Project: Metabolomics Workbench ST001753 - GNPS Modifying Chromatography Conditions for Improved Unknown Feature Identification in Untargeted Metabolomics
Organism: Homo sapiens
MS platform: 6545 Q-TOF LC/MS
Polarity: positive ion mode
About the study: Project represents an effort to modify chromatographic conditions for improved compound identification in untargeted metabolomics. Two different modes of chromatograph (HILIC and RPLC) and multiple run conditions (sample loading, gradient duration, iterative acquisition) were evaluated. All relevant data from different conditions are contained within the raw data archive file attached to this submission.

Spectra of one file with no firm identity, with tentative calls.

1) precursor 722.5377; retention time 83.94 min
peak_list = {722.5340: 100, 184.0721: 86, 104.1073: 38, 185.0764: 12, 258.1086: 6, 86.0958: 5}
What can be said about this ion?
Small ions: 104.1073 C5H14NO+, 86.0958 C5H12N+. Possible markers: 104.1073 (choline). No formula scored well. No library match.

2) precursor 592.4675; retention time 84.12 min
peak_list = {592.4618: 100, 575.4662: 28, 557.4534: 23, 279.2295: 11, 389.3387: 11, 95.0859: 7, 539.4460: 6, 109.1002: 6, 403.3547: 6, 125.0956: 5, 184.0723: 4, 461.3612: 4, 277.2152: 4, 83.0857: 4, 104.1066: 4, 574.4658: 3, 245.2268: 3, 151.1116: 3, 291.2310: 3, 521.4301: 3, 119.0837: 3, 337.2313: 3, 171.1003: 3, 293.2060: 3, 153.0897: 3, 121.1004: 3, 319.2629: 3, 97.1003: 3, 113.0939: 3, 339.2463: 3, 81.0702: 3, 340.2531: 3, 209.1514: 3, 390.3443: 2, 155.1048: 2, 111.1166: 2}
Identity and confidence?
Tentative composition C34H62N3O5+. Another ion of the same compound would help confirm this. Confidence 0.67.
Peak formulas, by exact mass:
- 592.4618 = C34H62N3O5+ (precursor)
- 521.4301 = C31H57N2O4+
- 461.3612 = C29H49O4+
- 319.2629 = C21H35O2+
- 293.2060 = C13H29N2O5+
- 291.2310 = C19H31O2+
- 277.2152 = C18H29O2+
- 245.2268 = C18H29+
- 184.0723 = C7H10N3O3+
- 171.1003 = C9H15O3+
- 151.1116 = C10H15O+
- 125.0956 = C8H13O+
- 121.1004 = C9H13+
- 111.1166 = C8H15+
- 109.1002 = C8H13+
- 104.1066 = C5H14NO+
- 97.1003 = C7H13+
- 95.0859 = C7H11+
- 83.0857 = C6H11+
- 81.0702 = C6H9+

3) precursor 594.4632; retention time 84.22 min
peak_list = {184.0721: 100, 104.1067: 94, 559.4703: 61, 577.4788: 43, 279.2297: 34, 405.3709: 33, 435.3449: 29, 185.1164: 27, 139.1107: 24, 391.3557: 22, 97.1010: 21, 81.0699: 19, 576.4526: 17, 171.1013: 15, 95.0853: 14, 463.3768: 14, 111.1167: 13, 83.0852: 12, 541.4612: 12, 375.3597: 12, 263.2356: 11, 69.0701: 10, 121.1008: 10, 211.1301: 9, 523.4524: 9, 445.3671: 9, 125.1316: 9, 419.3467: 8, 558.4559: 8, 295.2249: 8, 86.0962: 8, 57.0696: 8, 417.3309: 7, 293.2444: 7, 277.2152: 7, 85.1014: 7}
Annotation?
Mass differences fit H2O to 576.4526. Small ions: 125.1316 C9H17+, 121.1008 C9H13+, 111.1167 C8H15+, 104.1067 C5H14NO+, 97.1010 C7H13+, 95.0853 C7H11+, 86.0962 C5H12N+, 85.1014 C6H13+, 83.0852 C6H11+, 81.0699 C6H9+, 69.0701 C5H9+, 57.0696 C4H9+. Possible markers: 104.1067 (choline). No formula scored well. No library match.

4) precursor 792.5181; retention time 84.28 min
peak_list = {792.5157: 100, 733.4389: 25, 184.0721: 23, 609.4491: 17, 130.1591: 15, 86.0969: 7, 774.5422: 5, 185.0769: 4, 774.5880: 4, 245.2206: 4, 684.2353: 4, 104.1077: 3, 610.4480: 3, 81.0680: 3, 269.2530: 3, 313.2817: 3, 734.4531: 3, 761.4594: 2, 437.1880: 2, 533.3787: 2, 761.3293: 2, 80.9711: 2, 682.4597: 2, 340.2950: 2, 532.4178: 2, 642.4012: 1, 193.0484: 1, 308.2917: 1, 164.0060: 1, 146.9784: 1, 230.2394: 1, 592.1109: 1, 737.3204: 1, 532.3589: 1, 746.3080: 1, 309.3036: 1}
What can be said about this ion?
Small ions: 130.1591 C8H20N+, 104.1077 C5H14NO+, 86.0969 C5H12N+. No formula scored well. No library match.

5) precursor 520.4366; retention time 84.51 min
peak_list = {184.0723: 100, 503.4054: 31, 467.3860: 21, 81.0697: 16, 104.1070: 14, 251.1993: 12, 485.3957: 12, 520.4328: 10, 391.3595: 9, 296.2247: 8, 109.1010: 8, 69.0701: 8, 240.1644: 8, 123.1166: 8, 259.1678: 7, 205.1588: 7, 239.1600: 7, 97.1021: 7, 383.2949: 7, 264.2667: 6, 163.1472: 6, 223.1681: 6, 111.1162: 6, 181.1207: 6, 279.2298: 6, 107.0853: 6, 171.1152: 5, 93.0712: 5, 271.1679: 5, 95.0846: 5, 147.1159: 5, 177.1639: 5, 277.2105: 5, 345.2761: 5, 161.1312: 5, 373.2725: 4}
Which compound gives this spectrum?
Small ions: 123.1166 C9H15+, 111.1162 C8H15+, 109.1010 C8H13+, 107.0853 C8H11+, 104.1070 C5H14NO+, 97.1021 C7H13+, 81.0697 C6H9+, 69.0701 C5H9+. No formula scored well. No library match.

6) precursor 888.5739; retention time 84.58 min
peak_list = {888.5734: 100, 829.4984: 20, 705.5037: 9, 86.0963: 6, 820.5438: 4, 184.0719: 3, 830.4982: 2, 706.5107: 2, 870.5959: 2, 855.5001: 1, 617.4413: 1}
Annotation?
Tentatively the lipid PC 40:6;O2 (C48H84NO10P, [M+Na]+). Confidence 0.61.
Peak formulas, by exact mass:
- 888.5734 = C48H84NNaO10P+ (precursor)
- 830.4982 = C44H74NNaO10P+
- 829.4984 = C45H75NaO10P+
- 86.0963 = C5H12N+

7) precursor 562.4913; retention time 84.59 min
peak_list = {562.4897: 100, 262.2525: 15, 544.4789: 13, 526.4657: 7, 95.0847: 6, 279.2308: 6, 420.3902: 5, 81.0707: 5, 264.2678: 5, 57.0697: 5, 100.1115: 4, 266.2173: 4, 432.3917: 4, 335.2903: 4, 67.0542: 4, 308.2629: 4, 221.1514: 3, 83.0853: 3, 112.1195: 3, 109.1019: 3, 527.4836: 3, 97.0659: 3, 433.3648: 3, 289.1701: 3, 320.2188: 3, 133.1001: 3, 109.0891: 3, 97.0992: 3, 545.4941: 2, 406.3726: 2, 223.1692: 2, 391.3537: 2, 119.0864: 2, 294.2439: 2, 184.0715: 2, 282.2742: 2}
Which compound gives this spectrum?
Mass differences fit H2O to 544.4789. Small ions: 119.0864 C9H11+, 109.1019 C8H13+, 100.1115 C6H14N+, 83.0853 C6H11+, 81.0707 C6H9+, 67.0542 C5H7+, 57.0697 C4H9+. No formula scored well. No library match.

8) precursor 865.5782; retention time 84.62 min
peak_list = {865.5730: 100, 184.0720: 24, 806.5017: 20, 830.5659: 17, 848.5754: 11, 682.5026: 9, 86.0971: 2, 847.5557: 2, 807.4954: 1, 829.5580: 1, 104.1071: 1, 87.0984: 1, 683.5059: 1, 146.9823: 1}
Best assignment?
Mass differences fit C3H9N to 806.5017. Small ions: 86.0971 C5H12N+. No formula scored well. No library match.

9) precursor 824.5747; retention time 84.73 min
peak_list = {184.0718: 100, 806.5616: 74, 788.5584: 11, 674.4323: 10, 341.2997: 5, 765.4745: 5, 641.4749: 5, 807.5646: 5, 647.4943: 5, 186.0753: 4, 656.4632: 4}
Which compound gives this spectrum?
Probably PC 38:5;O, C46H82NO9P, as [M+H]+. Confidence 0.83.
Peak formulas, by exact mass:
- 806.5616 = C46H81NO8P+
- 788.5584 = C46H79NO7P+
- 674.4323 = C35H65NO9P+
- 656.4632 = C36H67NO7P+
- 184.0718 = C5H15NO4P+

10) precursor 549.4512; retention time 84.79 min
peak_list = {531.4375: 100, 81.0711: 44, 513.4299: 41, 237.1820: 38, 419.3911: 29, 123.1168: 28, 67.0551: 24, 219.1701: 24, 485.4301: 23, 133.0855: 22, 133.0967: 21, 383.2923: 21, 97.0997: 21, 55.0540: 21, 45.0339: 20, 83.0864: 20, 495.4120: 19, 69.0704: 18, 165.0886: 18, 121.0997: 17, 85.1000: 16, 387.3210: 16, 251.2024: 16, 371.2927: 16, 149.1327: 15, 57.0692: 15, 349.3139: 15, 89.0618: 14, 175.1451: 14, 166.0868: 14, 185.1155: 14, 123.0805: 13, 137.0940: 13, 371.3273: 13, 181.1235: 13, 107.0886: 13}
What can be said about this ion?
Tentative composition C34H61O5+. Confidence 0.54.
Peak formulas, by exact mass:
- 531.4375 = C34H59O4+
- 513.4299 = C34H57O3+
- 371.3273 = C26H43O+
- 185.1155 = C10H17O3+
- 149.1327 = C11H17+
- 123.1168 = C9H15+
- 123.0805 = C8H11O+
- 121.0997 = C9H13+
- 97.0997 = C7H13+
- 85.1000 = C6H13+
- 83.0864 = C6H11+
- 69.0704 = C5H9+
- 67.0551 = C5H7+
- 57.0692 = C4H9+
- 55.0540 = C4H7+
- 45.0339 = C2H5O+

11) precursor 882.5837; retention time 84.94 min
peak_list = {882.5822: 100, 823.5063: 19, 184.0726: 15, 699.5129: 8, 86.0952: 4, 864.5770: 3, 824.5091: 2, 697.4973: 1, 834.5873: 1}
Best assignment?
Tentative composition C48H85NO11P+. Confidence 0.56.
Peak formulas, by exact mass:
- 882.5822 = C48H85NO11P+ (precursor)
- 864.5770 = C48H83NO10P+
- 823.5063 = C45H76O11P+
- 184.0726 = C5H15NO4P+
- 86.0952 = C5H12N+

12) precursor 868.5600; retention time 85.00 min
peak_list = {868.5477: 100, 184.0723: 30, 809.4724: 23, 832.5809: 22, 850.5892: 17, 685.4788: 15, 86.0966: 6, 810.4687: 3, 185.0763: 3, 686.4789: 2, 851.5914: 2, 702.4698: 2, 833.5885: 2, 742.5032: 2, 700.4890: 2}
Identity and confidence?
Mass differences fit HCl to 832.5809. Small ions: 86.0966 C5H12N+. No formula scored well. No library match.

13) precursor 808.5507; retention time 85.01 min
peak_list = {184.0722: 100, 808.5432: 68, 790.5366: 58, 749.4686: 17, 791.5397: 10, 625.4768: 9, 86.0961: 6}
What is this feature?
Tentative composition C45H79NO9P+.
Peak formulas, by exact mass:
- 808.5432 = C45H79NO9P+ (precursor)
- 790.5366 = C45H77NO8P+
- 749.4686 = C42H70O9P+
- 184.0722 = C5H15NO4P+
- 86.0961 = C5H12N+

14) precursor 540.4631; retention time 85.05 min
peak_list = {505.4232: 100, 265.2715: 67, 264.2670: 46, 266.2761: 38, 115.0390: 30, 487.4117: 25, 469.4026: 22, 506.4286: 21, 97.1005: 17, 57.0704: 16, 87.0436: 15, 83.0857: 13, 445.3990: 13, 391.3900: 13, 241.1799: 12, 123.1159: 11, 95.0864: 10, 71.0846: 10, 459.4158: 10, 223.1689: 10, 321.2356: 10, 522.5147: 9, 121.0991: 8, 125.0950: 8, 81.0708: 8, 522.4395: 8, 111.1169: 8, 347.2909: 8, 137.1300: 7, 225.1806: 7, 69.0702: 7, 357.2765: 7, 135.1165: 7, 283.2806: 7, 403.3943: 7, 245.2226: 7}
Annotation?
Tentative composition C32H62NO5+. Confidence 0.57.
Peak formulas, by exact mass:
- 505.4232 = C32H57O4+
- 487.4117 = C32H55O3+
- 469.4026 = C32H53O2+
- 459.4158 = C31H55O2+
- 403.3943 = C28H51O+
- 391.3900 = C27H51O+
- 264.2670 = C18H34N+
- 241.1799 = C14H25O3+
- 223.1689 = C14H23O2+
- 135.1165 = C10H15+
- 125.0950 = C8H13O+
- 123.1159 = C9H15+
- 115.0390 = C5H7O3+
- 111.1169 = C8H15+
- 97.1005 = C7H13+
- 95.0864 = C7H11+
- 87.0436 = C4H7O2+
- 83.0857 = C6H11+
- 81.0708 = C6H9+
- 71.0846 = C5H11+
- 69.0702 = C5H9+
- 57.0704 = C4H9+

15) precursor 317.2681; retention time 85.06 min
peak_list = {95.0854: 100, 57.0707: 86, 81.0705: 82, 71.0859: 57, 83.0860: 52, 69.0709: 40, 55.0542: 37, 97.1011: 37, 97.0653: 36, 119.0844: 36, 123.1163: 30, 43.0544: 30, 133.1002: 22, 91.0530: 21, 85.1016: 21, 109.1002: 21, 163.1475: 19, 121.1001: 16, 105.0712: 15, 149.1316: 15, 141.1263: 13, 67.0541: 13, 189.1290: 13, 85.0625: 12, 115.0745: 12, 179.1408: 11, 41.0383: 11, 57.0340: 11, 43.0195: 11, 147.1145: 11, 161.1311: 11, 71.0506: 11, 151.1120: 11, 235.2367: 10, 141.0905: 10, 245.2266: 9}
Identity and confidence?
Likely 9,10-Dihydroxystearic acid, CCCCCCCCC(O)C(O)CCCCCCCC(=O)O or a close isomer (C18H36O4, [M+H]+). Confidence 0.79.
Peak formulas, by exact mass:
- 245.2266 = C18H29+
- 163.1475 = C12H19+
- 161.1311 = C12H17+
- 151.1120 = C10H15O+
- 149.1316 = C11H17+
- 141.1263 = C9H17O+
- 141.0905 = C8H13O2+
- 133.1002 = C10H13+
- 123.1163 = C9H15+
- 121.1001 = C9H13+
- 119.0844 = C9H11+
- 115.0745 = C6H11O2+
- 109.1002 = C8H13+
- 97.1011 = C7H13+
- 97.0653 = C6H9O+
- 95.0854 = C7H11+
- 91.0530 = C7H7+
- 85.1016 = C6H13+
- 83.0860 = C6H11+
- 81.0705 = C6H9+
- 71.0859 = C5H11+
- 69.0709 = C5H9+
- 67.0541 = C5H7+
- 57.0707 = C4H9+
- 57.0340 = C3H5O+
- 55.0542 = C4H7+
- 43.0544 = C3H7+
- 41.0383 = C3H5+

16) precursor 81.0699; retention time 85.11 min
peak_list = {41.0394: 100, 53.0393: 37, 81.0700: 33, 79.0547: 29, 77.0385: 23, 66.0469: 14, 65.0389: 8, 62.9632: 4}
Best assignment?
Tentative composition C6H9+. May be an in-source fragment. Confidence 0.73.
Peak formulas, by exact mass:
- 81.0700 = C6H9+ (precursor)
- 65.0389 = C5H5+
- 53.0393 = C4H5+
- 41.0394 = C3H5+
